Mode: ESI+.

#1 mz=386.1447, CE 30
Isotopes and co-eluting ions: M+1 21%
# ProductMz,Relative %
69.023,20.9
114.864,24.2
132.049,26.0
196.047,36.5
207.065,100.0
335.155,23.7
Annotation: Ion formula C17H24NO9+; adduct and structure open. This scan alone may not settle the call. Eluted at 396 s.

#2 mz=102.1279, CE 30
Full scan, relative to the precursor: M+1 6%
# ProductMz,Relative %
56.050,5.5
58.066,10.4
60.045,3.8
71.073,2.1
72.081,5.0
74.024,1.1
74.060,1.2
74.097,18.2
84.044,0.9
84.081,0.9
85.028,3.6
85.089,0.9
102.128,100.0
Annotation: Tentatively Triethylamine, CCN(CC)CC (C6H15N, [M+H]+). Class: Organonitrogen compounds. Eluted at 396 s.
Possible structures for C6H15N [M+H]+ (probability): Triethylamine, CCN(CC)CC 0.52; something else 0.48
Peaks: m/z 58.066 C3H8N+ (loss of C3H8); m/z 72.081 C4H10N+ (loss of C2H6); m/z 74.097 C4H12N+ (loss of C2H4); m/z 102.128 precursor

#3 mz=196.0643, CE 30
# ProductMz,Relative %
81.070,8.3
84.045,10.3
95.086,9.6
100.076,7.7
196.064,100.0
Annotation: Likely MES, O=S(=O)(O)CCN1CCOCC1 or a close isomer (C6H13NO4S, [M+H]+). The spectrum may be mixed. Eluted at 396 s.
Possible structures for C6H13NO4S [M+H]+ (probability): MES, O=S(=O)(O)CCN1CCOCC1 0.47; something else 0.53
Peaks: m/z 81.070 C6H9+; m/z 84.045 C4H6NO+; m/z 100.076 C5H10NO+ (loss of CH4O3S); m/z 196.064 precursor

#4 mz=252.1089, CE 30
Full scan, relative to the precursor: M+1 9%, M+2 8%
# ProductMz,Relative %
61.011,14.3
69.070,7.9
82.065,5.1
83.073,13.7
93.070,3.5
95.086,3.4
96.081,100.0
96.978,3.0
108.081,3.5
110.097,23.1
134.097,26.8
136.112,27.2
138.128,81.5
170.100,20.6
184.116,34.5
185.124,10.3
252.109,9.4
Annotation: Ion formula probably C10H22NO2S2+. This ion alone may not settle the call. Eluted at 397 s.
Peaks: m/z 61.011 C2H5S+; m/z 69.070 C5H9+; m/z 82.065 C5H8N+; m/z 96.081 C6H10N+; m/z 110.097 C7H12N+; m/z 134.097 C9H12N+; m/z 136.112 C9H14N+; m/z 138.128 C9H16N+; m/z 170.100 C9H16NS+ (loss of CH6O2S); m/z 184.116 C10H18NS+ (loss of H4O2S); m/z 252.109 precursor

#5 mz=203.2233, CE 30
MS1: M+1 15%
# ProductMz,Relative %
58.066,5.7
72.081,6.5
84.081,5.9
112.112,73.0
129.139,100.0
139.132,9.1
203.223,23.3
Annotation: Ion C10H27N4+, likely [M+H]+ of C10H26N4; structure open. Class: Organonitrogen compounds. Eluted at 397 s.
Possible structures for C10H26N4 [M+H]+ (probability): Spermine, NCCCNCCCCNCCCN 0.30; something else 0.70
Peaks: m/z 58.066 C3H8N+; m/z 72.081 C4H10N+; m/z 84.081 C5H10N+; m/z 129.139 C7H17N2+ (loss of C3H10N2); m/z 203.223 precursor

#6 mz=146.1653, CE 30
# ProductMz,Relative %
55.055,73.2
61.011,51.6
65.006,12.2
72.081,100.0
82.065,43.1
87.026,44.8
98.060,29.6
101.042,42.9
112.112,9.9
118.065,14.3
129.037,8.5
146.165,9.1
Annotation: Likely spermidine, NCCCCNCCCN or a close isomer (C7H19N3, [M+H]+). The spectrum may be mixed. Eluted at 398 s.

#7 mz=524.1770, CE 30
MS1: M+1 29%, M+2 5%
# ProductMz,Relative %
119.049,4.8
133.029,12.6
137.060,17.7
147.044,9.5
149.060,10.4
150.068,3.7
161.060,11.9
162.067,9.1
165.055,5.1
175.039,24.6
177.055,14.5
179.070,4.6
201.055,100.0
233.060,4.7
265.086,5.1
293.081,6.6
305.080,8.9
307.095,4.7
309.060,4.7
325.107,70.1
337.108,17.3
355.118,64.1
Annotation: Tentatively Feruloylmalate(4-O-8)Coniferyl alcohol-2, COc1cc(C(O)C(CO)Oc2ccc(C=CC(=O)OC(CC(=O)O)C(=O)O)cc2OC)ccc1O (C24H26O12, [M+NH4]+). Eluted at 399 s.
Possible structures for C24H26O12 [M+NH4]+ (probability): Feruloylmalate(4-O-8)Coniferyl alcohol-2, COc1cc(C(O)C(CO)Oc2ccc(C=CC(=O)OC(CC(=O)O)C(=O)O)cc2OC)ccc1O 0.61; something else 0.39
Peaks: m/z 119.049 C8H7O+; m/z 133.029 C8H5O2+; m/z 137.060 C8H9O2+; m/z 147.044 C9H7O2+; m/z 149.060 C9H9O2+; m/z 161.060 C10H9O2+; m/z 165.055 C9H9O3+; m/z 175.039 C10H7O3+; m/z 177.055 C10H9O3+; m/z 179.070 C10H11O3+; m/z 201.055 C12H9O3+; m/z 233.060 C16H9O2+; m/z 265.086 C17H13O3+; m/z 309.060 C14H13O8+; m/z 325.107 C19H17O5+; m/z 355.118 C20H19O6+

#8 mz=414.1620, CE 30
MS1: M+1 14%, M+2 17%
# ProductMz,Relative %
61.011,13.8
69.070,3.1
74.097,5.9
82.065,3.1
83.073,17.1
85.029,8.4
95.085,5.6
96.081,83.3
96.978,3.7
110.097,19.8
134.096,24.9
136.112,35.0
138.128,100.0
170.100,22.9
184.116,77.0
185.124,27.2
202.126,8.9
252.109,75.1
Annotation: Ion C16H32NO7S2+, likely [M+H]+ of C16H31NO7S2; structure open. Class: Organooxygen compounds. Eluted at 399 s.
Possible structures for C16H31NO7S2 [M+H]+ (probability): CS(=O)CCCCCCCCC(=NO)SC1OC(CO)C(O)C(O)C1O 0.15; something else 0.85
Peaks: m/z 61.011 C2H5S+; m/z 74.097 C4H12N+; m/z 85.029 C4H5O2+; m/z 95.085 C7H11+; m/z 96.081 C6H10N+; m/z 110.097 C7H12N+; m/z 134.096 C9H12N+; m/z 136.112 C9H14N+; m/z 138.128 C9H16N+; m/z 170.100 C9H16NS+; m/z 184.116 C10H18NS+; m/z 202.126 C10H20NOS+; m/z 252.109 C10H22NO2S2+

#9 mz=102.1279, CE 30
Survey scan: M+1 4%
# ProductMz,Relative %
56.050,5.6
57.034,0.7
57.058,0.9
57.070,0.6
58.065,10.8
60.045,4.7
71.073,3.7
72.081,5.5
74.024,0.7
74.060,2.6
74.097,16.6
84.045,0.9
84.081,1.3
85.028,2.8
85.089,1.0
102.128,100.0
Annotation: Tentatively Triethylamine, CCN(CC)CC (C6H15N, [M+H]+). Class: Organonitrogen compounds. Eluted at 400 s.
Possible structures for C6H15N [M+H]+ (probability): Triethylamine, CCN(CC)CC 0.51; something else 0.49
Peaks: m/z 58.065 C3H8N+ (loss of C3H8); m/z 72.081 C4H10N+ (loss of C2H6); m/z 74.097 C4H12N+ (loss of C2H4); m/z 102.128 precursor

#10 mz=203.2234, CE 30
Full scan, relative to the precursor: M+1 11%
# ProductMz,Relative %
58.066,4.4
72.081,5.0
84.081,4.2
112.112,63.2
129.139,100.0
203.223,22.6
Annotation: Ion C10H27N4+, likely [M+H]+ of C10H26N4; structure open. Class: Organonitrogen compounds. Eluted at 401 s.
Possible structures for C10H26N4 [M+H]+ (probability): Spermine, NCCCNCCCCNCCCN 0.30; something else 0.70
Peaks: m/z 58.066 C3H8N+; m/z 72.081 C4H10N+; m/z 84.081 C5H10N+; m/z 129.139 C7H17N2+ (loss of C3H10N2); m/z 203.223 precursor

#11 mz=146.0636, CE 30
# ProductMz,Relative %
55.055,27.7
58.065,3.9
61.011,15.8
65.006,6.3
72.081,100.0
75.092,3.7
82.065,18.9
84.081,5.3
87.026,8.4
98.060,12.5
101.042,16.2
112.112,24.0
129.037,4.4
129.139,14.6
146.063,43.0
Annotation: Tentatively 5-methylsulfinylpentyl nitrile, C[S+]([O-])CCCCC#N or a related isomer (C6H11NOS, [M+H]+). Class: Sulfoxides. The spectrum may be mixed. Eluted at 401 s.
Possible structures for C6H11NOS [M+H]+ (probability): 5-methylsulfinylpentyl nitrile, C[S+]([O-])CCCCC#N 0.39; something else 0.61
Peaks: m/z 55.055 C4H7+ (loss of C2H5NOS); m/z 61.011 C2H5S+ (loss of C4H7NO); m/z 65.006 CH5OS+ (loss of C5H7N); m/z 72.081 C4H10N+ (loss of C2H2OS); m/z 82.065 C5H8N+ (loss of CH4OS); m/z 84.081 C5H10N+ (loss of CH2OS); m/z 87.026 C4H7S+ (loss of C2H5NO); m/z 98.060 C5H8NO+ (loss of CH4S); m/z 101.042 C5H9S+ (loss of CH3NO); m/z 129.037 C6H9OS+ (loss of NH3); m/z 146.063 precursor

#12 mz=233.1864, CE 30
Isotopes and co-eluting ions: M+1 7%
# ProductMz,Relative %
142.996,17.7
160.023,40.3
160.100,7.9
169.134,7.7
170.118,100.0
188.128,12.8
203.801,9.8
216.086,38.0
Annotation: Ion C11H25N2O3+, likely [M+NH4]+ of C11H21NO3; structure open. Eluted at 402 s.
Possible structures for C11H21NO3 [M+NH4]+ (probability): CN(C)C(=O)CCCCCCCC(=O)O (in silico) 0.08; ethyl 9-amino-9-oxononanoate, CCOC(=O)CCCCCCCC(N)=O 0.06; something else 0.86
Peaks: m/z 169.134 C9H17N2O+ (loss of C2H8O2); m/z 170.118 C9H16NO2+ (loss of C2H9NO); m/z 188.128 C9H18NO3+ (loss of C2H7N)

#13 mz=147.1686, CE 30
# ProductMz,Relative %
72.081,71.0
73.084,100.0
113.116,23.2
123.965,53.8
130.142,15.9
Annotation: Ion formula C7H20N3+; adduct and structure open. What was isolated is the M+1 isotope of that ion. The spectrum may be mixed. Eluted at 403 s.

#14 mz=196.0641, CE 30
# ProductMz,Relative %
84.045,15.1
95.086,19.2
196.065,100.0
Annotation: Ion formula C6H14NO4S+; adduct and structure open. This scan alone may not settle the call. The spectrum may be mixed. Eluted at 404 s.

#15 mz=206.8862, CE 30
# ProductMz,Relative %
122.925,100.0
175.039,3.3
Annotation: Likely inorganic or metal-containing ion. Eluted at 405 s.

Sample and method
Source: Arabidopsis thaliana
Mass spectrometer: Thermo Q Exactive HF hybrid Orbitrap
Run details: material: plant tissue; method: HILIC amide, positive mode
Data set: Arabidopsis Nit1 knockout metabolomics
